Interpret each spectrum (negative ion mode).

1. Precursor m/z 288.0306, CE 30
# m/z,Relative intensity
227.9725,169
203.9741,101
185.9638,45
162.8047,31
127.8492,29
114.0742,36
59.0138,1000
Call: Ranked ion formulas (unconfirmed): C11H12Cl2N3O2- (53% of fragment height). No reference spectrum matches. The spectrum may be mixed. Retention 5.6 min.

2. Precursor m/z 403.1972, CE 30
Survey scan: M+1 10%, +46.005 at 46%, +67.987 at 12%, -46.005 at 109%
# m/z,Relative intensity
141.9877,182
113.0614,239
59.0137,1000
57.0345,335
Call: The ion is C19H31O9-. This scan alone may not settle the call. Retention 5.6 min.
Peaks:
- 57.0345 C3H5O-
- 59.0137 C2H3O2-
- 113.0614 C6H9O2-

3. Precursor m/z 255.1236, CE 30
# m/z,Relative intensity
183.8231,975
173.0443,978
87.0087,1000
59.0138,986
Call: Ion formula probably C13H19O5-. The spectrum may be mixed. Retention 5.6 min.
Peaks:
- 59.0138 C2H3O2-
- 87.0087 C3H3O3-

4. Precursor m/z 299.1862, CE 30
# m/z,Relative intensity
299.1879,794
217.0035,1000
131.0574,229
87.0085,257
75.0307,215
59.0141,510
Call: The ion is C16H27O5-. Another ion of the same compound would help confirm this. The spectrum may be mixed. Retention 5.6 min.

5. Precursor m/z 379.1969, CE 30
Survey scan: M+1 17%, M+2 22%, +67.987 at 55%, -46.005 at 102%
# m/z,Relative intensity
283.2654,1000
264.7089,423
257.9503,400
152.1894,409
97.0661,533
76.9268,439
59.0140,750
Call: Ion formula probably C17H31O9-. Another ion of the same compound would help confirm this. Much of the strong signal is not assigned to this ion. Retention 5.6 min.

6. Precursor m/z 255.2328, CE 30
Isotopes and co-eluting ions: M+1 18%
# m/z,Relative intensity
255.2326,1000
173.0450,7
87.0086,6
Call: Ion formula probably C16H31O2-. This scan alone may not settle the call. Retention 5.6 min.

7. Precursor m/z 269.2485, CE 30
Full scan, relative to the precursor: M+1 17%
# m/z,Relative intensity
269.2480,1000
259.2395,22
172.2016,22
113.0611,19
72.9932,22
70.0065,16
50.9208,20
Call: Ion formula probably C17H33O2-. This scan alone may not settle the call. Retention 5.6 min.

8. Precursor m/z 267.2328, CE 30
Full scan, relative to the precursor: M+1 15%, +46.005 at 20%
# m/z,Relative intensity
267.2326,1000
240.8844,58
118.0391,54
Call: The ion is C17H31O2-. This scan alone may not settle the call. Retention 5.6 min.

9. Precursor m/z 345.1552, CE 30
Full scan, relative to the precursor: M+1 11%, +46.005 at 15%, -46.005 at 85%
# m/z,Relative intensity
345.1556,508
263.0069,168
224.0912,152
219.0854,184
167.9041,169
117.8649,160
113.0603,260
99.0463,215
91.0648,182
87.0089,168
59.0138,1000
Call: The ion is C16H25O8-. This scan alone may not settle the call. Retention 5.6 min.
Peaks:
- 59.0138 C2H3O2-
- 87.0089 C3H3O3-
- 113.0603 C6H9O2-
- 345.1556 C16H25O8- (precursor)

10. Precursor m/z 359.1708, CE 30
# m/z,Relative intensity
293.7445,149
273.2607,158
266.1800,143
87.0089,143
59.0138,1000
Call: Ion formula probably C17H27O8-. The spectrum may be mixed. Retention 5.6 min.
Peaks:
- 59.0138 C2H3O2-
- 87.0089 C3H3O3-

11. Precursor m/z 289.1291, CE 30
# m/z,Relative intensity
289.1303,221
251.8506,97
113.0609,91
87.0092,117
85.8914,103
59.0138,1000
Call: Ion formula probably C13H21O7-. The spectrum may be mixed. Retention 5.6 min.
Peaks:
- 59.0138 C2H3O2-
- 87.0092 C3H3O3-
- 113.0609 C6H9O2-
- 289.1303 C13H21O7- (precursor)

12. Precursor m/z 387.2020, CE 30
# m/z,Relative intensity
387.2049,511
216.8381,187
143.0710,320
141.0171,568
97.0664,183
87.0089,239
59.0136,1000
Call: No formula scored well. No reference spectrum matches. The spectrum may be mixed. Retention 5.6 min.

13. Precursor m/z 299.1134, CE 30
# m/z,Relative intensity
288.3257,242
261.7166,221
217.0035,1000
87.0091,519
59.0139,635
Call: Ion formula probably C14H19O7-. This scan alone may not settle the call. The spectrum may be mixed. Retention 5.6 min.

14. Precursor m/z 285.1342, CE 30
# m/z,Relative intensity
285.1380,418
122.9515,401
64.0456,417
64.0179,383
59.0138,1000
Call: The ion is C14H21O6-. This scan alone may not settle the call. The spectrum may be mixed. Retention 5.6 min.

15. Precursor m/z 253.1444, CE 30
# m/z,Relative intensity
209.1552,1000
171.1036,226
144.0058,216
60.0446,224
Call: Likely formula C14H22O4 ([M-H]-, ion C14H21O4-). The spectrum may be mixed. Retention 5.6 min.
Candidates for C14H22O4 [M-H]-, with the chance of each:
- C=C1C(=O)OC(CCCCCCCC)C1C(=O)O: 0.26
- 4-methyl-2-octyl-5-oxo-2H-furan-3-carboxylic acid, CCCCCCCCC1OC(=O)C(C)=C1C(=O)O: 0.05
- none of these: 0.69
Peaks:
- 171.1036 C9H15O3- (loss of C5H6O)
- 209.1552 C13H21O2- (loss of CO2)

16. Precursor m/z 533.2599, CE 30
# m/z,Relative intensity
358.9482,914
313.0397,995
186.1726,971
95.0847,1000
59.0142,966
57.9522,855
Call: Ion formula probably C25H41O12-. Another ion of the same compound would help confirm this. Much of the strong signal is not assigned to this ion. The spectrum may be mixed. Retention 5.6 min.

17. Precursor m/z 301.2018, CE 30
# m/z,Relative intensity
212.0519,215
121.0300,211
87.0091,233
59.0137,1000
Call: Ion formula probably C16H29O5-. The spectrum may be mixed. Retention 5.6 min.
Peaks:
- 59.0137 C2H3O2-
- 87.0091 C3H3O3-
- 121.0300 C7H5O2-

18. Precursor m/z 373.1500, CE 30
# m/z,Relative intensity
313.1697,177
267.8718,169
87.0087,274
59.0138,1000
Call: The ion is C17H25O9-. This scan alone may not settle the call. The spectrum may be mixed. Retention 5.6 min.
Peaks:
- 59.0138 C2H3O2-
- 87.0087 C3H3O3-

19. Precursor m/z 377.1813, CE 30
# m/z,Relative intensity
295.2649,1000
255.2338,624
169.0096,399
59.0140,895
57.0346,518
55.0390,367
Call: Ion formula probably C17H29O9-. This scan alone may not settle the call. Much of the strong signal is not assigned to this ion. The spectrum may be mixed. Retention 5.6 min.

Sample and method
Species: Caenorhabditis elegans
Acquired on: Thermo Orbitrap ID-X Tribrid
This injection: time: day 1 adult; genotype: osm-8(dr170) mutant; method: negative mode lipidomics, C18; material: whole worms (day 1 adults); medium: NGM plates with OP50, 51 mM NaCl; sample source: C.Elegans tissue
Study: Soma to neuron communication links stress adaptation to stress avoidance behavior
